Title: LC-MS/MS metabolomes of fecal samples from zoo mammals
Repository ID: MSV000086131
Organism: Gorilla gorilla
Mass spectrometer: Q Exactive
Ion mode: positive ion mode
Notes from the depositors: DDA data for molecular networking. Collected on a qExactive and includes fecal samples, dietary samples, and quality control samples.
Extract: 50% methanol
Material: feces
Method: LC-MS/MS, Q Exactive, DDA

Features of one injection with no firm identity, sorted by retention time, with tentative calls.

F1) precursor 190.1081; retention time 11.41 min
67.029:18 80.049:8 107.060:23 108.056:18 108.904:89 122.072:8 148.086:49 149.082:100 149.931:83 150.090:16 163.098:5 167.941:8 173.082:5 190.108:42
The ion is C9H12N5+. This scan alone may not settle the call.
Assigned peaks: 67.029 = C3H3N2+; 80.049 = C5H6N+; 107.060 = C6H7N2+ (C3H5N3 lost); 108.056 = C5H6N3+ (C4H6N2 lost); 122.072 = C6H8N3+ (C3H4N2 lost); 148.086 = C8H10N3+ (CH2N2 lost); 149.082 = C7H9N4+ (C2H3N lost); 163.098 = C8H11N4+ (HCN lost); 173.082 = C9H9N4+ (NH3 lost); 190.108 = C9H12N5+ precursor

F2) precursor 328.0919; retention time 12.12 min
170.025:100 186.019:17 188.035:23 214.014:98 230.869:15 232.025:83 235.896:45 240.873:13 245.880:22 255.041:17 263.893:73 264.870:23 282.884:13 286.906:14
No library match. No formula scored well.

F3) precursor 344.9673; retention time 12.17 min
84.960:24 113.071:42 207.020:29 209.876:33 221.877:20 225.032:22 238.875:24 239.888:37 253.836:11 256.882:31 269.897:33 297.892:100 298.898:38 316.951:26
Reads as inorganic or metal-containing ion.

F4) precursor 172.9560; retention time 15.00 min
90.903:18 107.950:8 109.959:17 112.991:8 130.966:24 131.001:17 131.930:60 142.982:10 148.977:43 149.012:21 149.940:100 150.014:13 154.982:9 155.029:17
Reads as inorganic or metal-containing ion.
